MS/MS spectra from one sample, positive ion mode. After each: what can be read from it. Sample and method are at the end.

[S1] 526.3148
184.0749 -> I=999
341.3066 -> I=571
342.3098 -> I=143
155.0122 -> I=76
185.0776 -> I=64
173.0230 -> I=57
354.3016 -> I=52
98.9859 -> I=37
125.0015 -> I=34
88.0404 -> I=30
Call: A weak lead: LPS 18:0, C24H48NO9P, [M+H]+. Eluted at 6.9 min.
Peak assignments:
  354.3016 C21H40NO3+
  341.3066 C21H41O3+
  184.0749 C5H15NO4P+
  173.0230 C3H10O6P+
  155.0122 C3H8O5P+

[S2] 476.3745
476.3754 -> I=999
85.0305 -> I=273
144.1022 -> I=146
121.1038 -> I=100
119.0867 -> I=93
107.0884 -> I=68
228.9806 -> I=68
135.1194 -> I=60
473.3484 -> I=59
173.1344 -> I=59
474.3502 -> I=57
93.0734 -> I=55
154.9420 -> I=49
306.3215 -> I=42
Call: Composition C29H50NO4+; not identified further. This scan alone may not settle the call. Eluted at 7.0 min.

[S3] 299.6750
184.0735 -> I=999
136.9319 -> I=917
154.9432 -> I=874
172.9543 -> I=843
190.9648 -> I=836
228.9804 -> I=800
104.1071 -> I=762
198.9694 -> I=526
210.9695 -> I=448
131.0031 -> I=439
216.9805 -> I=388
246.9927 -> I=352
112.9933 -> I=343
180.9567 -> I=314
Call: Not annotated. Eluted at 7.0 min.

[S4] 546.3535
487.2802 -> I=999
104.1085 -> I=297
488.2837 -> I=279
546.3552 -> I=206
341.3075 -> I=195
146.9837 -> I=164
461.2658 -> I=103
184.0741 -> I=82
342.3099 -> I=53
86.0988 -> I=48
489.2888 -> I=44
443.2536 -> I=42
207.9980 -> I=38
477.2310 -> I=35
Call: A weak lead: LPC 18:0, C26H54NO7P, [M+Na]+. Eluted at 7.1 min.

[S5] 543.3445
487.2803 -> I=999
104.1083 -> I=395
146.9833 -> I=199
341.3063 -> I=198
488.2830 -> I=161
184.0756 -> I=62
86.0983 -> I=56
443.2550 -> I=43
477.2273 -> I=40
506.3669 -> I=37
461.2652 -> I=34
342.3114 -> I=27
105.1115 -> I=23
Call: A weak lead: LPS 18:0, C24H48NO9P, [M+NH4]+. Another ion of the same compound would help confirm this. Eluted at 7.1 min.
Peak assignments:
  487.2803 C20H44N2O9P+ loss of C4H8
  443.2550 C18H40N2O8P+
  341.3063 C21H41O3+
  184.0756 C5H15NO4P+
  104.1083 C5H14NO+
  86.0983 C5H12N+

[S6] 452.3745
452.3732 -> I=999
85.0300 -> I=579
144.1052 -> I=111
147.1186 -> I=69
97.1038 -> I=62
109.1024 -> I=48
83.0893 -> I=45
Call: Fragments with one fitting formula: 147.1186 C11H15+, 109.1024 C8H13+, 85.0300 C4H5O2+. Tentative formulas, best first: C27H50NO4+ (score 0.41, explains 61%). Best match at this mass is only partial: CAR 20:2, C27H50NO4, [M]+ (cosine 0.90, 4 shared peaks). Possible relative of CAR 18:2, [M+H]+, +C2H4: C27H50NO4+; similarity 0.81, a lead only. Eluted at 7.1 min.

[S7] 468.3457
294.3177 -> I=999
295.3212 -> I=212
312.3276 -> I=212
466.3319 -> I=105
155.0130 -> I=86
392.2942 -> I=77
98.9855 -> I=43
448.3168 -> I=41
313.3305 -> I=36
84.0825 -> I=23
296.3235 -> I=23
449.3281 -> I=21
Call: Likely the lipid LPE O-18:0 (C23H50NO6P, [M+H]+). Eluted at 7.1 min.
Peak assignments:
  392.2942 C20H43NO4P+ loss of C3H8O2
  312.3276 C20H42NO+
  294.3177 C20H40N+
  155.0130 C3H8O5P+
  98.9855 H4O4P+

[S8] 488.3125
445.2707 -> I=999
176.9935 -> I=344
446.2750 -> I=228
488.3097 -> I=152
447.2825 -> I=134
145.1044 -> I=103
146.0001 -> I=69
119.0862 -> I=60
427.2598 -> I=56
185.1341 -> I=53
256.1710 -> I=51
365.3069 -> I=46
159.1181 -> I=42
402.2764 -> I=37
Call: A weak lead: LPE O-18:1, C23H48NO6P, [M+Na]+. Eluted at 7.2 min.
Peak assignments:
  445.2707 C21H43NaO6P+ loss of C2H5N
  427.2598 C21H41NaO5P+ loss of C2H7NO
  365.3069 C21H42NaO3+
  185.1341 C14H17+
  176.9935 C3H7NaO5P+
  159.1181 C12H15+
  146.0001 C2H6NNaO3P+
  119.0862 C9H11+

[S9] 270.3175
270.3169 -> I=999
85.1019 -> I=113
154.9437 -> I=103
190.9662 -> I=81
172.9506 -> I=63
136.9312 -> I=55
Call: Best ion formula, uncertain: C18H40N+. Eluted at 7.2 min.

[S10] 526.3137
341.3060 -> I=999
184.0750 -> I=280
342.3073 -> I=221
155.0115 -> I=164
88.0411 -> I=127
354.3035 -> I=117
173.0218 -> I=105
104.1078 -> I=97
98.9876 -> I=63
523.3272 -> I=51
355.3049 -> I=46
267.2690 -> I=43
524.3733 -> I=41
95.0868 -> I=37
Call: A weak lead: LPS 18:0, C24H48NO9P, [M+H]+. Eluted at 7.3 min.
Peak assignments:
  354.3035 C21H40NO3+
  341.3060 C21H41O3+
  267.2690 C18H35O+
  184.0750 C5H15NO4P+
  173.0218 C3H10O6P+
  155.0115 C3H8O5P+
  104.1078 C5H14NO+
  88.0411 C3H6NO2+

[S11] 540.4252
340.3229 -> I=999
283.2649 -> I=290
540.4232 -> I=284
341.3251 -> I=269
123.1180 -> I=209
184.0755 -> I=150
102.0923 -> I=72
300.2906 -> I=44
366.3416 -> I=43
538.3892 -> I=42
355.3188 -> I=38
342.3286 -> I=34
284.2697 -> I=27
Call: Likely formula C31H57NO6 ([M+H]+, ion C31H58NO6+). Likely class: Fatty Acyls. Eluted at 7.3 min.
Ranked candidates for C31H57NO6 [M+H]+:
  23% CCCCCCCCCCCCCCCC(=O)OCCN1C(C)(C)CC(OC(=O)CCC(=O)O)CC1(C)C (in silico)
  77% none of these
Peak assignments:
  366.3416 C23H44NO2+
  340.3229 C21H42NO2+
  300.2906 C18H38NO2+
  283.2649 C18H35O2+
  184.0755 C9H12O4+•
  123.1180 C9H15+
  102.0923 C5H12NO+

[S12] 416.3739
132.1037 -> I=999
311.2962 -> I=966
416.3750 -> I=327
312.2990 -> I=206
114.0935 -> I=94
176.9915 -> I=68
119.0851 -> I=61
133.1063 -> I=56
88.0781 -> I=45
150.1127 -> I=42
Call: Tentatively CCCCCCCCCCCCCCCCCC(=O)OCCN(CCO)CCO or a related isomer (C24H49NO4, [M+H]+). Likely class: Fatty Acyls. Eluted at 7.3 min.
Ranked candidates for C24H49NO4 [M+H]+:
  63% CCCCCCCCCCCCCCCCCC(=O)OCCN(CCO)CCO
  37% none of these
Peak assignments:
  416.3750 C24H50NO4+ (precursor)
  311.2962 C20H39O2+
  132.1037 C6H14NO2+
  114.0935 C6H12NO+

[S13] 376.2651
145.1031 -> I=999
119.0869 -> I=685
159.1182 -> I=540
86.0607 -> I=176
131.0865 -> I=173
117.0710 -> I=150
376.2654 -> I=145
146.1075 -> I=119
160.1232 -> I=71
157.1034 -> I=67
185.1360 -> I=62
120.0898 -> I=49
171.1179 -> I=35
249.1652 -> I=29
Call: Best ion formula, uncertain: C26H34NO+. Eluted at 7.5 min.
Peak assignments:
  376.2654 C26H34NO+ (precursor)
  159.1182 C12H15+
  157.1034 C12H13+
  145.1031 C11H13+
  131.0865 C10H11+
  119.0869 C9H11+
  117.0710 C9H9+
  86.0607 C4H8NO+

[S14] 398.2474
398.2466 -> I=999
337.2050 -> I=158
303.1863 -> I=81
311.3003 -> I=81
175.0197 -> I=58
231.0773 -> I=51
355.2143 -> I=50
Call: Composition C26H33NNaO+; not identified further. Another ion of the same compound would help confirm this. Eluted at 7.6 min.

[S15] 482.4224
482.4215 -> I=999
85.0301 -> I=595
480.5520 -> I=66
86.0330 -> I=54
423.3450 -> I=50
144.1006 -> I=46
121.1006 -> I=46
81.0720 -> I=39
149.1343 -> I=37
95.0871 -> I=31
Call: A weak lead: CAR 22:1, C29H56NO4, [M]+. This scan alone may not settle the call. Eluted at 8.2 min.
Peak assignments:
  482.4215 C29H56NO4+ (precursor)
  149.1343 C11H17+
  95.0871 C7H11+
  85.0301 C4H5O2+

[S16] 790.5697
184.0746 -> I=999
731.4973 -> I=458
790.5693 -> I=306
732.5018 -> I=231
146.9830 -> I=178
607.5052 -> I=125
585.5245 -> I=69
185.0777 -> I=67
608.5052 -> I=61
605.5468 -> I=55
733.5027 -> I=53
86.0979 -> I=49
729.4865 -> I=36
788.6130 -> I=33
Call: Best ion formula, uncertain: C44H82NNaO7P+. Likely class: Glycerophospholipids. Eluted at 8.3 min.
Peak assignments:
  732.5018 C40H72NNaO7P+ loss of C4H10
  146.9830 C2H5NaO4P+
  86.0979 C5H12N+

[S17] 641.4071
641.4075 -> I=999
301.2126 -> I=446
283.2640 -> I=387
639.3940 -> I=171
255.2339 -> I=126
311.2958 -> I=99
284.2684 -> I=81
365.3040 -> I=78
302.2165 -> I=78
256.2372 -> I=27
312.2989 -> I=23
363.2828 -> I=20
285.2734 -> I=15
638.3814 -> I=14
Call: Best ion formula, uncertain: C36H58NaO8+. This scan alone may not settle the call. Eluted at 8.4 min.

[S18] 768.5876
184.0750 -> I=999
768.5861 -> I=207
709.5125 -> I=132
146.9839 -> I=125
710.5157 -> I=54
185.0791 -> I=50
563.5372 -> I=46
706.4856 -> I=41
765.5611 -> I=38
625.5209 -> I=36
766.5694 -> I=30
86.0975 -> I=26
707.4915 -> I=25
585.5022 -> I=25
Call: A weak lead: PC O-36:4, C44H82NO7P, [M+H]+. This scan alone may not settle the call. Eluted at 8.4 min.
Peak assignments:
  184.0750 C5H15NO4P+

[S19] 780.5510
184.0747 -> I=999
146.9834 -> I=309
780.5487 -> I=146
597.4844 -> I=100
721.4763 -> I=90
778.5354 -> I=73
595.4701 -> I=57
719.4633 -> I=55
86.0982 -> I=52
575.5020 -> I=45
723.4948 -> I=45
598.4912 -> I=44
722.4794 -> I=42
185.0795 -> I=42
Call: Best ion formula, uncertain: C42H80NNaO8P+. Likely class: Glycerophospholipids. Eluted at 8.4 min.
Peak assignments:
  146.9834 C2H5NaO4P+
  86.0982 C5H12N+

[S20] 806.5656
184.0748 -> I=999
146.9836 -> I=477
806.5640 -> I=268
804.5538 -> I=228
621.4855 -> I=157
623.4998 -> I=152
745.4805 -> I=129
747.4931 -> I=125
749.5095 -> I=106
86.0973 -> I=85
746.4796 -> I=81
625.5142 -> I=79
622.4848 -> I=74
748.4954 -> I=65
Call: Likely formula C46H80NO8P ([M+H]+, ion C46H81NO8P+). This scan alone may not settle the call. Eluted at 8.4 min.
Peak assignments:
  749.5095 C42H72NO8P+•
  748.4954 C42H71NO8P+ loss of C4H10
  621.4855 C40H63NO4+•
  184.0748 C5H15NO4P+
  86.0973 C5H12N+

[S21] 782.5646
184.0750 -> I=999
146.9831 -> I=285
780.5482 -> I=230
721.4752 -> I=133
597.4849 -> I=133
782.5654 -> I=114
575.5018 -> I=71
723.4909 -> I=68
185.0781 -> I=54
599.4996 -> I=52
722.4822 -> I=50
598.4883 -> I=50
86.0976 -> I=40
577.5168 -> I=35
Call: Best ion formula, uncertain: C44H81NO8P+. Likely class: Glycerophospholipids. Eluted at 8.5 min.
Peak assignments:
  597.4849 C38H63NO4+•
  184.0750 C5H15NO4P+
  86.0976 C5H12N+

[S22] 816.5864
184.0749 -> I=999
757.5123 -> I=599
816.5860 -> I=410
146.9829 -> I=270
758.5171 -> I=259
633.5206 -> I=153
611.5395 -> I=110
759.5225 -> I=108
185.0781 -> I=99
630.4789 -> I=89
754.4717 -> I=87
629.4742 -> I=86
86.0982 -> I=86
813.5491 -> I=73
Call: Best ion formula, uncertain: C46H84NNaO7P+. Likely class: Glycerophospholipids. Eluted at 8.5 min.
Peak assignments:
  146.9829 C2H5NaO4P+
  86.0982 C5H12N+

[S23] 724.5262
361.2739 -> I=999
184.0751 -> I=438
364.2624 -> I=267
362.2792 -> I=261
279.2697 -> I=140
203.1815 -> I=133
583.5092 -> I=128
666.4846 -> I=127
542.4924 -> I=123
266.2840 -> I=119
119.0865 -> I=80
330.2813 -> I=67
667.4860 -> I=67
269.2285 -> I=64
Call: Composition C41H75NO7P+; not identified further. Eluted at 8.6 min.

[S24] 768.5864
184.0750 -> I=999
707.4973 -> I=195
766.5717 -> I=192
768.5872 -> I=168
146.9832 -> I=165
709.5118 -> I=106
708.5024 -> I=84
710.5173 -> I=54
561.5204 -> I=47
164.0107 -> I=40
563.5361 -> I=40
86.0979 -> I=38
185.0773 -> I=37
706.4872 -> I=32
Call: Best ion formula, uncertain: C44H83NO7P+. This scan alone may not settle the call. Eluted at 9.0 min.
Peak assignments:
  710.5173 C40H73NO7P+ loss of C4H10
  184.0750 C5H15NO4P+

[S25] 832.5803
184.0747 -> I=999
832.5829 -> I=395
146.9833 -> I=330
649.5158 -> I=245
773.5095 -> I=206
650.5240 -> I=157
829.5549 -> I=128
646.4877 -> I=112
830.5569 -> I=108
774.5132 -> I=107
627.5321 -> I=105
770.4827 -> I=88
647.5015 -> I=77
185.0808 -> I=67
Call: Best ion formula, uncertain: C46H84NNaO8P+. Likely class: Glycerophospholipids. Eluted at 9.0 min.
Peak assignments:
  832.5829 C46H84NNaO8P+ (precursor)
  774.5132 C42H74NNaO8P+ loss of C4H10
  146.9833 C2H5NaO4P+

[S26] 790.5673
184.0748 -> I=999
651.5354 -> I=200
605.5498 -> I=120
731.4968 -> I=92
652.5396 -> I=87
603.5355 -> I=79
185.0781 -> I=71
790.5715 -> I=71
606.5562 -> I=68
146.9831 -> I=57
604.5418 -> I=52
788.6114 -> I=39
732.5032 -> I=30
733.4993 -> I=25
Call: Best ion formula, uncertain: C44H82NNaO7P+. Another ion of the same compound would help confirm this. Eluted at 9.1 min.
Peak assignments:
  790.5715 C44H82NNaO7P+ (precursor)
  146.9831 C2H5NaO4P+

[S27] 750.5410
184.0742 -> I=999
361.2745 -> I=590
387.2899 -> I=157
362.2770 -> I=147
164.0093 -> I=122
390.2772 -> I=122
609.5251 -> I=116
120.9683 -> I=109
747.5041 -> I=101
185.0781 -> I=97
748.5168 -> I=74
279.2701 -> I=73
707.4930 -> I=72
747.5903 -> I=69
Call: Best ion formula, uncertain: C43H77NO7P+. This scan alone may not settle the call. Eluted at 9.1 min.

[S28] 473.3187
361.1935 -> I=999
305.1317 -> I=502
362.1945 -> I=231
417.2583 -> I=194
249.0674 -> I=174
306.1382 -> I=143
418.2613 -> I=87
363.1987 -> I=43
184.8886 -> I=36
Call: Losses from the precursor: C4H8 to 417.2583. Tentative formulas, best first: C31H41N2O2+ (score 0.10, explains 71%). Eluted at 9.2 min.

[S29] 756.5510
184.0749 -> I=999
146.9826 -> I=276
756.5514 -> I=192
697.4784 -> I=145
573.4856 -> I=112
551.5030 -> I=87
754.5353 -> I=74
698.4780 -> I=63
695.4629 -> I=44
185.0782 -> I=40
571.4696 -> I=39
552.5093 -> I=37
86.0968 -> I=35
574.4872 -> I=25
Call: Likely formula C42H78NO8P ([M+H]+, ion C42H79NO8P+). Likely class: Glycerophospholipids. Eluted at 9.3 min.
Peak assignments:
  698.4780 C38H69NO8P+ loss of C4H10
  184.0749 C5H15NO4P+

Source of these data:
Source: Mus musculus
Instrument: impact
Study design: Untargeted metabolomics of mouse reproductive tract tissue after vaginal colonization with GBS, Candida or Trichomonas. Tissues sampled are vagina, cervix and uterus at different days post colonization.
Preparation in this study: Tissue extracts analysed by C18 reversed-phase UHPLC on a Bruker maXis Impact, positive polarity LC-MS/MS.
Run details: treatment: Trichomonas colonization; material: cervix; method: C18 RP-UHPLC positive maXis Impact
Repository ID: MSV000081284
